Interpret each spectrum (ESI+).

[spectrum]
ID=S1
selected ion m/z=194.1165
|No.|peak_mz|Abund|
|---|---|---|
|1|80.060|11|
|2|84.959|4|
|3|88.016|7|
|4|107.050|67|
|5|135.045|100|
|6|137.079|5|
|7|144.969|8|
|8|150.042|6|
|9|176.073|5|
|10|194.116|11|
Composition C11H16NO2+; not identified further. This scan alone may not settle the call. Retention time: 282 s.

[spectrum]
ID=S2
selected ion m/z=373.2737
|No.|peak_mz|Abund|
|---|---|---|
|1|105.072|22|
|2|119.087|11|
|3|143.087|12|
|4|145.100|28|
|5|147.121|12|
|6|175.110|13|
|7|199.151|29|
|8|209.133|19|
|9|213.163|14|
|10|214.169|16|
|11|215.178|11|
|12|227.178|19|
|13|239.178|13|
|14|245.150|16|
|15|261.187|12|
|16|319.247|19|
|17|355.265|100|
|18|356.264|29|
Composition C24H37O3+; not identified further. Retention time: 287 s.

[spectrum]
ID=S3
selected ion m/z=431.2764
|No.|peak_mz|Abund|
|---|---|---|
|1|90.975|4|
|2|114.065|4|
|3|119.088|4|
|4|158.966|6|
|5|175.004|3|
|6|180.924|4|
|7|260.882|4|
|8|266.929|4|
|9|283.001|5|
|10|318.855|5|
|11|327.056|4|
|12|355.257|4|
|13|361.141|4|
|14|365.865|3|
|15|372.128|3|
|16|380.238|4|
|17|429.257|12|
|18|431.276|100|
Composition C24H40NaO5+; not identified further. This scan alone may not settle the call. Retention time: 287 s.

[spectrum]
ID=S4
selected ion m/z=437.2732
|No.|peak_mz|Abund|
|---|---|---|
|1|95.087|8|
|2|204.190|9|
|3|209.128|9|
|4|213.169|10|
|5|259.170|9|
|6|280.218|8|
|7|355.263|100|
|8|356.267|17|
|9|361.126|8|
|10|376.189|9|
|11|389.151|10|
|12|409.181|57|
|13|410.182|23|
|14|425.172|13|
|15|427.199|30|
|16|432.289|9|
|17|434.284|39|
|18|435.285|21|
Tentative composition C25H41O4S+. This scan alone may not settle the call. Much of the strong signal is not assigned to this ion. Retention time: 292 s.

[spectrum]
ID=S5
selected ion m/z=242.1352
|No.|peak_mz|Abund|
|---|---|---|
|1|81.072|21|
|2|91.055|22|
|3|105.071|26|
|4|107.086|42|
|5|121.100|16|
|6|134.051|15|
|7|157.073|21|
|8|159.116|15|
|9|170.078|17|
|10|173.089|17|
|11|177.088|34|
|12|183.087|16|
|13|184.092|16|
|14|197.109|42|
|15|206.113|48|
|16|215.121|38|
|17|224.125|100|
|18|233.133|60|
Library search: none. No formula scored well. Losses from the precursor: H2O to 224.125, 2 H2O to 206.113. Retention time: 293 s.

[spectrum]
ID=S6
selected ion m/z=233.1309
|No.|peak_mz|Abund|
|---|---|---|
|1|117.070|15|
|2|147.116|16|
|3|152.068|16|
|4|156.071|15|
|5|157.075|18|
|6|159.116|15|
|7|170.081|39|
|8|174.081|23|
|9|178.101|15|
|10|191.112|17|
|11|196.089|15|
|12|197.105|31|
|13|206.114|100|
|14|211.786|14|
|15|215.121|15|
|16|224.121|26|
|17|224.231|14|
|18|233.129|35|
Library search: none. No formula scored well. Losses from the precursor: H2O to 215.121. By mass alone: 159.116 C12H15+, 117.070 C9H9+. Retention time: 293 s.

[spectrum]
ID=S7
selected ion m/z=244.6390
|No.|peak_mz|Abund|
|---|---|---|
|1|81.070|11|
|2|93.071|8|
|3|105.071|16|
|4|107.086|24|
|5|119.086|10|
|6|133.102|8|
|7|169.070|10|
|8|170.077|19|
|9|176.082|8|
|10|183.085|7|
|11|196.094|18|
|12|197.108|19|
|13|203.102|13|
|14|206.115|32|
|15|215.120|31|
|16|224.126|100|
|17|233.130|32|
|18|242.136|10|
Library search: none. No formula scored well. Retention time: 294 s.

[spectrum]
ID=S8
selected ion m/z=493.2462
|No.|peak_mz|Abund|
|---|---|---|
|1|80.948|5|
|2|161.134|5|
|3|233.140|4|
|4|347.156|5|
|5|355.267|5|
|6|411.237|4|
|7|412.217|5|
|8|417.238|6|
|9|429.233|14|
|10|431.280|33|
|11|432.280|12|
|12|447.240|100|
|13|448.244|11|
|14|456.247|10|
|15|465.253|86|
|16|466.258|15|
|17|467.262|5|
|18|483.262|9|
Tentative composition C27H33N4O5+. This scan alone may not settle the call. Retention time: 297 s.

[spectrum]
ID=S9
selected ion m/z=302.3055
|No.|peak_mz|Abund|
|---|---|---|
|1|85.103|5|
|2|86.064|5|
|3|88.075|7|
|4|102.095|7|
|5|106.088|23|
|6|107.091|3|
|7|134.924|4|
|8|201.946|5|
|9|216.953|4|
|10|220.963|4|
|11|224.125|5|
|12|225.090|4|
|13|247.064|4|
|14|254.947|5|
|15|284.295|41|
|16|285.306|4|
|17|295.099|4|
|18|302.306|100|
Ion C18H40NO2+, likely [M+H]+ of C18H39NO2; structure open. Retention time: 304 s.

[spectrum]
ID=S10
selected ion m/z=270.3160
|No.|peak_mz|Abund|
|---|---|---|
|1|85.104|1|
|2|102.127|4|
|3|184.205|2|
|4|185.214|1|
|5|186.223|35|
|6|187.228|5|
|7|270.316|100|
Composition C18H40N+; not identified further. This scan alone may not settle the call. Retention time: 323 s.

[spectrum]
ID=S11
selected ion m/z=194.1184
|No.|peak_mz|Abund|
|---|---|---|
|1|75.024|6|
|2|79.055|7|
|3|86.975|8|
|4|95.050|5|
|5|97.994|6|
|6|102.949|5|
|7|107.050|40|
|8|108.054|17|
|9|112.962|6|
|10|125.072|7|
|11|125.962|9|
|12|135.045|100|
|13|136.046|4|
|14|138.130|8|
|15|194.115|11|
Composition C11H16NO2+; not identified further. This scan alone may not settle the call. Retention time: 332 s.
Annotated peaks: 194.115 precursor | 135.045 C8H7O2+ | 107.050 C7H7O+ | 95.050 C6H7O+ | 79.055 C6H7+

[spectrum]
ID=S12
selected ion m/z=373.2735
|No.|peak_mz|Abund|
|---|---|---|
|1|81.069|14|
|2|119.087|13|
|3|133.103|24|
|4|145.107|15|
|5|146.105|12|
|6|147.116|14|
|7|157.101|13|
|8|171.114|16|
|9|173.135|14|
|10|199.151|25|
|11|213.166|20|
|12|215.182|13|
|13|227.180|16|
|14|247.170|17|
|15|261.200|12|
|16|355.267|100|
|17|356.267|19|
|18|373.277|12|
Composition C24H37O3+; not identified further. Retention time: 337 s.

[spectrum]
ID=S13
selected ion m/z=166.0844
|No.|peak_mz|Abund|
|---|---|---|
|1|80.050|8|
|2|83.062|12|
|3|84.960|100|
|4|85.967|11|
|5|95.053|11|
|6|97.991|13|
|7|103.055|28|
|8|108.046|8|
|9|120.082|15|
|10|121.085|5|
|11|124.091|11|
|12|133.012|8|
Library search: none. No formula scored well. Retention time: 340 s.

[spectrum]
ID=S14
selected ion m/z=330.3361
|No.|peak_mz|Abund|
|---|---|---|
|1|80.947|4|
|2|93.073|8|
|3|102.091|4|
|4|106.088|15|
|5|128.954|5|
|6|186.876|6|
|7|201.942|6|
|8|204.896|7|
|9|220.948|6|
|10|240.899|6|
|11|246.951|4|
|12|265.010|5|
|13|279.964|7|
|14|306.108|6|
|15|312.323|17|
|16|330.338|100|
Composition C20H44NO2+; not identified further. This scan alone may not settle the call. Retention time: 344 s.

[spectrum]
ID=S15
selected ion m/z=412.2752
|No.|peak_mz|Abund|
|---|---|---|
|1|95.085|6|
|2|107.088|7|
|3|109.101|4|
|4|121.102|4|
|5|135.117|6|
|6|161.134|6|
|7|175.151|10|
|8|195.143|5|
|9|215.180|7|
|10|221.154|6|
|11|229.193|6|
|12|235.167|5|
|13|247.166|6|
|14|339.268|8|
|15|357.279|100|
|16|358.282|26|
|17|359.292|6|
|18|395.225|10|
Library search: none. No formula scored well. By mass alone: 135.117 C10H15+, 95.085 C7H11+. Retention time: 355 s.

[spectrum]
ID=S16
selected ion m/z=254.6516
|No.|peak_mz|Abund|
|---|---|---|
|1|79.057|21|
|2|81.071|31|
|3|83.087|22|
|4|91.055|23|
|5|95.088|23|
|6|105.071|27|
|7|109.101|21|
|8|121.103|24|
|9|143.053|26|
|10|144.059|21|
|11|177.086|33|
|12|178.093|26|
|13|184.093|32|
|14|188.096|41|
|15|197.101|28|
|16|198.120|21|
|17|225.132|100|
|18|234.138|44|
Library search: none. No formula scored well. Retention time: 355 s.

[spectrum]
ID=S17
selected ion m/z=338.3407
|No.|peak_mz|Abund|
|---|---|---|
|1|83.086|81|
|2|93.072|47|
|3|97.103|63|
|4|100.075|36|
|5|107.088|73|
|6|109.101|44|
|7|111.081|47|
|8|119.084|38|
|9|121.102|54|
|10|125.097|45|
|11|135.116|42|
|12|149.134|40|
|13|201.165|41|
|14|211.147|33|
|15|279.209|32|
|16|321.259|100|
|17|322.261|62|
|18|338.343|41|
Tentative composition C22H44NO+. Retention time: 357 s.

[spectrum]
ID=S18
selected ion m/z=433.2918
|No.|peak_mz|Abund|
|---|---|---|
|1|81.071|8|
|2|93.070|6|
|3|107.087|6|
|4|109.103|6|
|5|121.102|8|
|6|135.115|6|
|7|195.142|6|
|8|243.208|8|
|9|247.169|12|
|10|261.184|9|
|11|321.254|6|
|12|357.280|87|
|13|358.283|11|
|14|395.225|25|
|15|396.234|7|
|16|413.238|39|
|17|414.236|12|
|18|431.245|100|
Composition C24H42NaO5+; not identified further. This ion alone may not settle the call. Much of the strong signal is not assigned to this ion. Retention time: 358 s.

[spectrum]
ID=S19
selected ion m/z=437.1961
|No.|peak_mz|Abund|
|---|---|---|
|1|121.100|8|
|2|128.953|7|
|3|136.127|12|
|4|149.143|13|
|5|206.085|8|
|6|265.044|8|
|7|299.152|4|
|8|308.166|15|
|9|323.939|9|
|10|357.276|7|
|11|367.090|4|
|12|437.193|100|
Tentative composition C24H30NaO6+. This scan alone may not settle the call. Retention time: 368 s.

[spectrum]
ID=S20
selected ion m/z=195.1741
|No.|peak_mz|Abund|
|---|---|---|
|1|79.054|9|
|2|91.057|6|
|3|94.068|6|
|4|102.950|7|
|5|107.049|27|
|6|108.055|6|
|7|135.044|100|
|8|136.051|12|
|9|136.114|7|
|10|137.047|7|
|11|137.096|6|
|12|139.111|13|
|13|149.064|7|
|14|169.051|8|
Ion C13H23O+, likely [M+H]+ of C13H22O; structure open. Much of the strong signal is not assigned to this ion. Retention time: 369 s.

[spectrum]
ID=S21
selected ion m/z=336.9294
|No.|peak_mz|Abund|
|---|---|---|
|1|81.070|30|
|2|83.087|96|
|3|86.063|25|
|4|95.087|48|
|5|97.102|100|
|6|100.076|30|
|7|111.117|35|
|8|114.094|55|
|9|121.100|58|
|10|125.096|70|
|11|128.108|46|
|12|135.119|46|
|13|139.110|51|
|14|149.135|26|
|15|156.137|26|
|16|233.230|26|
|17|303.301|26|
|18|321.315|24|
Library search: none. No formula scored well. By mass alone: 111.117 C8H15+, 100.076 C5H10NO+, 97.102 C7H13+, 81.070 C6H9+. Retention time: 382 s.

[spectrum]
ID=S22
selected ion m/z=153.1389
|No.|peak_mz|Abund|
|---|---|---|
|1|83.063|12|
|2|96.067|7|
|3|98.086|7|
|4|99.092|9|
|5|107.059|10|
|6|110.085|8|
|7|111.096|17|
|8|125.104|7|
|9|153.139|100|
Tentative composition C9H17N2+. Retention time: 385 s.

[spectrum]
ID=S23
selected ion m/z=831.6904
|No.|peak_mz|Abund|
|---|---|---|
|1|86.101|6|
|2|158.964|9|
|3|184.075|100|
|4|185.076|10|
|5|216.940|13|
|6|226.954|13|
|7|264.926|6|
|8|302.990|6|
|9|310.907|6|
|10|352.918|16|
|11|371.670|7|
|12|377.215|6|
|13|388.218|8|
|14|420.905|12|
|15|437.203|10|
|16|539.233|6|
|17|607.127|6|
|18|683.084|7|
Tentative composition C47H96N2O7P+. Retention time: 385 s.
Annotated peaks: 184.075 C12H10NO+

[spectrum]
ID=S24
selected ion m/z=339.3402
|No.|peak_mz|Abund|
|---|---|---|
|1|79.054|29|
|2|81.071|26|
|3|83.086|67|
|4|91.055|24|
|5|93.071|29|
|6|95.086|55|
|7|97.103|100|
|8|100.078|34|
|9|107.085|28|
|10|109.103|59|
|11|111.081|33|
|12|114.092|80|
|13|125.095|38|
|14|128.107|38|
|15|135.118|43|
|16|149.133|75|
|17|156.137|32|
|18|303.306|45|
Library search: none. No formula scored well. By mass alone: 128.107 C7H14NO+, 111.081 C7H11O+, 107.085 C8H11+, 95.086 C7H11+, 91.055 C7H7+, 83.086 C6H11+, 79.054 C6H7+. Possible markers: 91.055 (benzyl or tropylium). Retention time: 387 s.

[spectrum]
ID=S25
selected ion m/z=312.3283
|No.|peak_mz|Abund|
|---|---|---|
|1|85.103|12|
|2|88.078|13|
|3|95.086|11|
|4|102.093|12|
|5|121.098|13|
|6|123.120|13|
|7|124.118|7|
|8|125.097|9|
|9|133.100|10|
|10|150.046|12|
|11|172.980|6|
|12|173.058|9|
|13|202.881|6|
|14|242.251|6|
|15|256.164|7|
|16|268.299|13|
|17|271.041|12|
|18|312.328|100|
Tentative composition C20H42NO+. This scan alone may not settle the call. Retention time: 389 s.

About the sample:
Instrument: maXis
Run details: medium: reinforced clostridial medium with bile salts; method: polar C18 reverse phase, positive ESI, maXis Q-ToF; time: 72 h anaerobic incubation; extract: methanol; strain: Actinomyces viscosus C505; run type: medium control
Project: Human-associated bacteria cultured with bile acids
